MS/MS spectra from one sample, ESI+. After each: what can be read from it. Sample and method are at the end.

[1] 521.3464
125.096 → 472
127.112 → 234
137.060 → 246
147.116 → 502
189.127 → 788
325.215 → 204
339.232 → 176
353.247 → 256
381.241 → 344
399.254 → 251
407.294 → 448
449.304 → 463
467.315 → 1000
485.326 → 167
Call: Ion C30H49O7+, likely [M+H]+ of C30H48O7; structure open. Eluted at 5.1 min.
Fragment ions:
- 485.326 = C30H45O5+ loss of 2 H2O
- 467.315 = C30H43O4+ loss of 3 H2O
- 449.304 = C30H41O3+ loss of H8O4
- 407.294 = C28H39O2+
- 189.127 = C13H17O+
- 147.116 = C11H15+
- 137.060 = C8H9O2+
- 127.112 = C8H15O+
- 125.096 = C8H13O+

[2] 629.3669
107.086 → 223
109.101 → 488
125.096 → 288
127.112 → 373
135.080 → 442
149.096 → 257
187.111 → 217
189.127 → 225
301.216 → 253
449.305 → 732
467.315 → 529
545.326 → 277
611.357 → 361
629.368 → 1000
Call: Best ion formula, uncertain: C36H53O9+. Eluted at 5.2 min.
Fragment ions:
- 629.368 = C36H53O9+ (precursor)
- 611.357 = C36H51O8+ loss of H2O
- 545.326 = C35H45O5+ loss of CH8O4
- 467.315 = C30H43O4+
- 449.305 = C30H41O3+
- 301.216 = C20H29O2+
- 189.127 = C13H17O+
- 187.111 = C13H15O+
- 149.096 = C10H13O+
- 135.080 = C9H11O+
- 127.112 = C8H15O+
- 125.096 = C8H13O+
- 109.101 = C8H13+
- 107.086 = C8H11+

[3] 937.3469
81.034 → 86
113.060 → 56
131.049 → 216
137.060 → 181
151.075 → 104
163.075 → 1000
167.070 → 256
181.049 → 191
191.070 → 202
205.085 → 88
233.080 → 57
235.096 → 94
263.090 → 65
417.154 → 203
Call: By mass alone: 113.060 C6H9O2+, 81.034 C5H5O+. No confident formula. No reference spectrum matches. Eluted at 5.2 min.

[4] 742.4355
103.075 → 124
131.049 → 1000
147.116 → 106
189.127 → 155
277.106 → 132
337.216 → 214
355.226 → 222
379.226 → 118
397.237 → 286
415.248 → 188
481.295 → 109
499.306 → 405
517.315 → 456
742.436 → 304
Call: By mass alone: 147.116 C11H15+, 103.075 C5H11O2+. No confident formula. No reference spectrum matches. Eluted at 5.2 min.

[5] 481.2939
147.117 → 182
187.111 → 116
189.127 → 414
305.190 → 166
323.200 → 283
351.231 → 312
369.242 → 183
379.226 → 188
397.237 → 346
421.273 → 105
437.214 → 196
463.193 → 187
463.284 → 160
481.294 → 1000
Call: Tentatively Cucurbitacin D, CC(C)(O)C=CC(=O)C(C)(O)C1C(O)CC2(C)C3CC=C4C(CC(O)C(=O)C4(C)C)C3(C)C(=O)CC12C or a related isomer (C30H44O7, [M+H-2H2O]+). A better scan would help confirm this. Eluted at 5.2 min.
Fragment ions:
- 481.294 = C30H41O5+ (precursor)
- 463.284 = C30H39O4+ loss of H2O
- 421.273 = C28H37O3+ loss of C2H4O2
- 397.237 = C25H33O4+ loss of C5H8O
- 379.226 = C25H31O3+
- 369.242 = C24H33O3+
- 351.231 = C24H31O2+
- 323.200 = C22H27O2+
- 305.190 = C22H25O+
- 189.127 = C13H17O+
- 187.111 = C13H15O+
- 147.117 = C11H15+
Chance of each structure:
- Cucurbitacin D, CC(C)(O)C=CC(=O)C(C)(O)C1C(O)CC2(C)C3CC=C4C(CC(O)C(=O)C4(C)C)C3(C)C(=O)CC12C as [M+H-2H2O]+: 0.22
- C=C(C)C=CC(=O)C(C)(O)C1C(O)CC2(C)C3CC=C4C(CC(O)C(=O)C4(C)C)C3(C)C(=O)CC12C as [M+H-H2O]+: 0.12
- not listed: 0.66

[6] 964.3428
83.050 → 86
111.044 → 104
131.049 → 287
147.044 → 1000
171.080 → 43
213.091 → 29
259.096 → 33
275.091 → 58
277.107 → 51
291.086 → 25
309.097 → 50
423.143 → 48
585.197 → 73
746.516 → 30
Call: By mass alone: 111.044 C6H7O2+, 83.050 C5H7O+. No confident formula. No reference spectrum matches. Eluted at 5.3 min.

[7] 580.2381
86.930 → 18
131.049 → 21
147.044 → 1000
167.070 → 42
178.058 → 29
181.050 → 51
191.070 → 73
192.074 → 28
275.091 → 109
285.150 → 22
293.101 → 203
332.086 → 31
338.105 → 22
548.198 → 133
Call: Ion C28H38NO12+, likely [M+NH4]+ of C28H34O12; structure open. Eluted at 5.3 min.
Fragment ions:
- 293.101 = C15H17O6+
- 275.091 = C15H15O5+
- 191.070 = C11H11O3+
- 181.050 = C9H9O4+
- 167.070 = C9H11O3+
- 147.044 = C9H7O2+
Chance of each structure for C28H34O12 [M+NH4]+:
- CC1OC(OCC2OC(OCc3ccccc3)C(O)C(O)C2O)C(OC(=O)C=Cc2ccc(O)cc2)C(O)C1O: 0.12
- CC1OC(OCC2OC(OCc3ccccc3)C(O)C(O)C2O)C(O)C(O)C1OC(=O)C=Cc1ccc(O)cc1: 0.05
- not listed: 0.83

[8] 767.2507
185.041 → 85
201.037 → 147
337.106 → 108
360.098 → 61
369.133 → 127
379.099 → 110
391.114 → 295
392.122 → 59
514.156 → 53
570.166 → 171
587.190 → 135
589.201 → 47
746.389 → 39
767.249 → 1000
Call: Ion C37H44NaO16+, likely [M+Na]+ of C37H44O16; structure open. A better scan would help confirm this. Eluted at 5.3 min.
Fragment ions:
- 767.249 = C37H44NaO16+ (precursor)
- 587.190 = C31H32NaO10+
- 360.098 = C20H17NaO5+•
- 201.037 = C6H10NaO6+
- 185.041 = C6H10NaO5+

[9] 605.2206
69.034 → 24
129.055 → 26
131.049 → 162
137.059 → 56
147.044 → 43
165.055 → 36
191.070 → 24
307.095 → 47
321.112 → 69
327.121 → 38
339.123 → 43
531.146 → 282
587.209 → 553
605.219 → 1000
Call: Ion C28H38NaO13+, likely [M+Na]+ of C28H38O13; structure open. A better scan would help confirm this. Eluted at 5.4 min.
Fragment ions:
- 605.219 = C28H38NaO13+ (precursor)
- 587.209 = C28H36NaO12+ loss of H2O
- 531.146 = C24H28NaO12+ loss of C4H10O
- 339.123 = C20H19O5+
- 327.121 = C17H20NaO5+
- 321.112 = C20H17O4+
- 191.070 = C11H11O3+
- 165.055 = C9H9O3+
- 147.044 = C9H7O2+
- 137.059 = C8H9O2+
- 131.049 = C9H7O+
- 129.055 = C6H9O3+
- 69.034 = C4H5O+

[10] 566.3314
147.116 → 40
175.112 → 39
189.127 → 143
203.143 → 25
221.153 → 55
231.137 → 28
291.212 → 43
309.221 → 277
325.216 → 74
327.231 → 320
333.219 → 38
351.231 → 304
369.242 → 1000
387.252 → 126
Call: Best ion formula, uncertain: C30H48NO9+. Eluted at 5.6 min.
Fragment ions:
- 387.252 = C24H35O4+
- 369.242 = C24H33O3+
- 327.231 = C22H31O2+
- 325.216 = C22H29O2+
- 309.221 = C22H29O+
- 291.212 = C22H27+
- 221.153 = C14H21O2+
- 189.127 = C13H17O+

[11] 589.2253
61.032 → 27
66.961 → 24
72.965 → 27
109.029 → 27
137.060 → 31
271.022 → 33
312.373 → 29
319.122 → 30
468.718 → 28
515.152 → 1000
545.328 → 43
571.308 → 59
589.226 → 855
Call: Best ion formula, uncertain: C28H38NaO12+. Eluted at 5.6 min.
Fragment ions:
- 589.226 = C28H38NaO12+ (precursor)
- 515.152 = C24H28NaO11+ loss of C4H10O

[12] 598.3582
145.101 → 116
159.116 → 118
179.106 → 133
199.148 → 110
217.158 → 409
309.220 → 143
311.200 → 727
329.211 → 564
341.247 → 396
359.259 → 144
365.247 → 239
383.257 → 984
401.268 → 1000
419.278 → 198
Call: Best ion formula, uncertain: C31H52NO10+. Eluted at 5.7 min.
Fragment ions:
- 419.278 = C25H39O5+
- 401.268 = C25H37O4+
- 359.259 = C23H35O3+
- 341.247 = C23H33O2+
- 329.211 = C21H29O3+
- 311.200 = C21H27O2+
- 217.158 = C15H21O+
- 199.148 = C15H19+
- 179.106 = C11H15O2+
- 159.116 = C12H15+
- 145.101 = C11H13+

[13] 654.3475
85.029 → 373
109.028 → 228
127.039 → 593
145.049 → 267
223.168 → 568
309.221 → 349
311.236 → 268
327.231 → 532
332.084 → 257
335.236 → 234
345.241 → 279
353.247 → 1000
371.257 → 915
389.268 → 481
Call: Best ion formula, uncertain: C33H52NO12+. Eluted at 5.7 min.
Fragment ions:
- 389.268 = C24H37O4+
- 371.257 = C24H35O3+
- 353.247 = C24H33O2+
- 345.241 = C22H33O3+
- 335.236 = C24H31O+
- 332.084 = C9H18NO12+
- 327.231 = C22H31O2+
- 311.236 = C22H31O+
- 309.221 = C22H29O+
- 223.168 = C14H23O2+
- 145.049 = C6H9O4+
- 127.039 = C6H7O3+
- 109.028 = C6H5O2+
- 85.029 = C4H5O2+

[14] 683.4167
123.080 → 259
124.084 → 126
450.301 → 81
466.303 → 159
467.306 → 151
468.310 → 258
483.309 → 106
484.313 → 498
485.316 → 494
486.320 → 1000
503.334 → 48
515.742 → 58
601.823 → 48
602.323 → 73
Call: Best ion formula, uncertain: C36H60NO11+. The selected precursor is its M+1 isotope peak. Eluted at 5.8 min.

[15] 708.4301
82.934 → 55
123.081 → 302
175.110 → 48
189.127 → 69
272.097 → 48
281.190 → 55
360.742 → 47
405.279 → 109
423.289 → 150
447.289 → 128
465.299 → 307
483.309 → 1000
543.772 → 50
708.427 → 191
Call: Best ion formula, uncertain: C38H62NO11+. Eluted at 5.8 min.
Fragment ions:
- 708.427 = C38H62NO11+ (precursor)
- 483.309 = C30H43O5+
- 423.289 = C28H39O3+
- 281.190 = C20H25O+
- 272.097 = C8H18NO9+
- 189.127 = C13H17O+
- 123.081 = C8H11O+
Chance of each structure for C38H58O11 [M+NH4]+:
- CC(=O)OC1C(O)CC(C)OC1OC1CC2(C)C3CC=C4C(CC(O)C(O)C4(C)C)C3(C)C(=O)CC2(C)C1C(C)(O)C(=O)C=CC(C)(C)O: 0.35
- not listed: 0.65

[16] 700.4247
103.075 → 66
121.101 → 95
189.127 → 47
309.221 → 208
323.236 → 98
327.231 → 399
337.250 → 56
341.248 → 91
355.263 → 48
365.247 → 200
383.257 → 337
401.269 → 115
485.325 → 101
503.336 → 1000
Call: By mass alone: 121.101 C9H13+, 103.075 C5H11O2+. No confident formula. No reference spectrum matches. Eluted at 5.8 min.

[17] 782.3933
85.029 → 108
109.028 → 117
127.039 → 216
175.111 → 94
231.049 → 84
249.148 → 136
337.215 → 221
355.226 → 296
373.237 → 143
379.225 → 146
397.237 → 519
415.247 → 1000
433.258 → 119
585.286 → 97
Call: By mass alone: 85.029 C4H5O2+. No confident formula. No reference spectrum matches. Eluted at 5.8 min.

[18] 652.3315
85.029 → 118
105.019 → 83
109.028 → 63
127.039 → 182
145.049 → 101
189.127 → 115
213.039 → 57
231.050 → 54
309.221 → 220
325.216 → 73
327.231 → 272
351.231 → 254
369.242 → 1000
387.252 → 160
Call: By mass alone: 109.028 C6H5O2+, 105.019 C3H5O4+, 85.029 C4H5O2+. Candidate ion formulas, none certain: C33H50NO12+ (100% of fragment height). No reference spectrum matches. Eluted at 5.8 min.

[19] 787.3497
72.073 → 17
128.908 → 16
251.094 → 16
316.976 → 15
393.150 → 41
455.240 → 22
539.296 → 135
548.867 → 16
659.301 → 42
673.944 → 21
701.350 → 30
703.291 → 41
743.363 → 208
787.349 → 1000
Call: Mass differences fit CO2 to 743.363, C3H2O3 to 701.350. No confident formula. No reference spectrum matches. Eluted at 5.9 min.

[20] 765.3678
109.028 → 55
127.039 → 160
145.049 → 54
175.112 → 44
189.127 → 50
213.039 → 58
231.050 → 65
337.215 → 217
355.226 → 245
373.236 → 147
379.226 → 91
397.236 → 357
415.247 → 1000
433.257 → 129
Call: Best ion formula, uncertain: C39H57O15+. Eluted at 5.9 min.
Fragment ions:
- 433.257 = C25H37O6+
- 415.247 = C25H35O5+
- 397.236 = C25H33O4+
- 379.226 = C25H31O3+
- 373.236 = C23H33O4+
- 355.226 = C23H31O3+
- 337.215 = C23H29O2+
- 231.050 = C9H11O7+
- 213.039 = C9H9O6+
- 189.127 = C13H17O+
- 175.112 = C12H15O+
- 145.049 = C6H9O4+
- 127.039 = C6H7O3+
- 109.028 = C6H5O2+

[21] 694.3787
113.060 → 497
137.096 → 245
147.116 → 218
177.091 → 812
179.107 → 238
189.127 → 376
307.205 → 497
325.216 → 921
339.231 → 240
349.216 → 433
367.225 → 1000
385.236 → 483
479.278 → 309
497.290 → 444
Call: Ion C36H56NO12+, likely [M+NH4]+ of C36H52O12; structure open. Eluted at 6.0 min.
Fragment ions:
- 497.290 = C30H41O6+
- 385.236 = C24H33O4+
- 367.225 = C24H31O3+
- 349.216 = C24H29O2+
- 339.231 = C23H31O2+
- 325.216 = C22H29O2+
- 307.205 = C22H27O+
- 189.127 = C13H17O+
- 179.107 = C11H15O2+
- 177.091 = C11H13O2+
- 147.116 = C11H15+
- 137.096 = C9H13O+
- 113.060 = C6H9O2+

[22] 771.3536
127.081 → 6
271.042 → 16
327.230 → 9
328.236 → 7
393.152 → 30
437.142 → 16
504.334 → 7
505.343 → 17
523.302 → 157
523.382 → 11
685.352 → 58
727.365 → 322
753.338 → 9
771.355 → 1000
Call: Best ion formula, uncertain: C39H56NaO14+. Eluted at 6.0 min.
Fragment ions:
- 771.355 = C39H56NaO14+ (precursor)
- 727.365 = C38H56NaO12+ loss of CO2
- 523.302 = C30H44NaO6+
- 505.343 = C35H46NaO+
- 437.142 = C19H26NaO10+
- 393.152 = C18H26NaO8+
- 271.042 = C9H12NaO8+

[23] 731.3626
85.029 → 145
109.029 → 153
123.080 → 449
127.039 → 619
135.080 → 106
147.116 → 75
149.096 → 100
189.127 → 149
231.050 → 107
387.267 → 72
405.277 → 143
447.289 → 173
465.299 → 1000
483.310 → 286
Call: Best ion formula, uncertain: C39H55O13+. Eluted at 6.0 min.
Fragment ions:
- 483.310 = C30H43O5+
- 465.299 = C30H41O4+
- 447.289 = C30H39O3+
- 405.277 = C28H37O2+
- 387.267 = C28H35O+
- 231.050 = C9H11O7+
- 189.127 = C13H17O+
- 149.096 = C10H13O+
- 147.116 = C11H15+
- 135.080 = C9H11O+
- 127.039 = C6H7O3+
- 123.080 = C8H11O+
- 109.029 = C6H5O2+
- 85.029 = C4H5O2+

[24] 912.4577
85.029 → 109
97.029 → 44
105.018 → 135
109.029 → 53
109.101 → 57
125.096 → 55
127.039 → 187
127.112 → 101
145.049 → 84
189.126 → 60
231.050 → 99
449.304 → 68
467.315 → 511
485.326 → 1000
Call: Best ion formula, uncertain: C45H70NO18+. Eluted at 6.2 min.
Fragment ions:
- 485.326 = C30H45O5+
- 467.315 = C30H43O4+
- 449.304 = C30H41O3+
- 231.050 = C9H11O7+
- 145.049 = C6H9O4+
- 127.112 = C8H15O+
- 127.039 = C6H7O3+
- 125.096 = C8H13O+
- 109.101 = C8H13+
- 109.029 = C6H5O2+
- 105.018 = C3H5O4+
- 97.029 = C5H5O2+
- 85.029 = C4H5O2+

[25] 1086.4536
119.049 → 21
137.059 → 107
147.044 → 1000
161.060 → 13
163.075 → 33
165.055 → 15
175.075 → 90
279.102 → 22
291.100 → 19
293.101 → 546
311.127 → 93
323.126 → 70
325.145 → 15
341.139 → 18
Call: Best ion formula, uncertain: C54H72NO22+. This ion alone may not settle the call. Eluted at 6.2 min.
Fragment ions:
- 311.127 = C19H19O4+
- 293.101 = C15H17O6+
- 175.075 = C11H11O2+
- 147.044 = C9H7O2+
- 137.059 = C8H9O2+

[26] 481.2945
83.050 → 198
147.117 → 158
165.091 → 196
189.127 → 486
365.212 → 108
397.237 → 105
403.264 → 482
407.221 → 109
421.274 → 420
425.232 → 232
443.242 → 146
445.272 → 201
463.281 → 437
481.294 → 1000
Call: Best ion formula, uncertain: C30H41O5+. A better scan would help confirm this. Eluted at 6.2 min.
Fragment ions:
- 481.294 = C30H41O5+ (precursor)
- 445.272 = C30H37O3+ loss of 2 H2O
- 425.232 = C26H33O5+ loss of C4H8
- 421.274 = C28H37O3+ loss of C2H4O2
- 407.221 = C26H31O4+ loss of C4H10O
- 403.264 = C28H35O2+ loss of C2H6O3
- 397.237 = C25H33O4+ loss of C5H8O
- 365.212 = C24H29O3+
- 189.127 = C13H17O+
- 165.091 = C10H13O2+
- 147.117 = C11H15+
- 83.050 = C5H7O+

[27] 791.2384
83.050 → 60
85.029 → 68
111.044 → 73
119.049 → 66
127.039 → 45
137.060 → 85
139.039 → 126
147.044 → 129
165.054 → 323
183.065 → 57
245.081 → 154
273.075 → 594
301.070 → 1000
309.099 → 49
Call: By mass alone: 111.044 C6H7O2+, 85.029 C4H5O2+, 83.050 C5H7O+. No confident formula. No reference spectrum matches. Eluted at 6.2 min.

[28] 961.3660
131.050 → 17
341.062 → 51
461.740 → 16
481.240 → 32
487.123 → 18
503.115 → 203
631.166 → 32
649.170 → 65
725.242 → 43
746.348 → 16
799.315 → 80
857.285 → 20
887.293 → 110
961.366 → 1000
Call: Best ion formula, uncertain: C54H57O16+. This ion alone may not settle the call. Eluted at 6.2 min.
Fragment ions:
- 961.366 = C54H57O16+ (precursor)
- 887.293 = C50H47O15+ loss of C4H10O
- 857.285 = C49H45O14+
- 649.170 = C37H29O11+
- 631.166 = C30H31O15+
- 503.115 = C31H19O7+
- 487.123 = C24H23O11+
- 131.050 = C9H7O+

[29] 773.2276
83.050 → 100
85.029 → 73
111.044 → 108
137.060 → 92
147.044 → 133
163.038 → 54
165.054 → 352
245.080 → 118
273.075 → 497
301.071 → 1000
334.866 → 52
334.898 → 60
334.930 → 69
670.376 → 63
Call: By mass alone: 111.044 C6H7O2+, 85.029 C4H5O2+, 83.050 C5H7O+. No confident formula. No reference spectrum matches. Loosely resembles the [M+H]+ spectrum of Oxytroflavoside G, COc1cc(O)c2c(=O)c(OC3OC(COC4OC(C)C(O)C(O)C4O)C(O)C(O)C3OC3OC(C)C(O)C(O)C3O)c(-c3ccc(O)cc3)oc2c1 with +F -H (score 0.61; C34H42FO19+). Eluted at 6.3 min.

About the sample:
Species: Veronicastrum virginicum
Acquired on: Orbitrap Fusion
Material: stem
Setting: botanical garden, adult live plants
Study: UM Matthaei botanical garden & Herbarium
Tags: Plant peptides
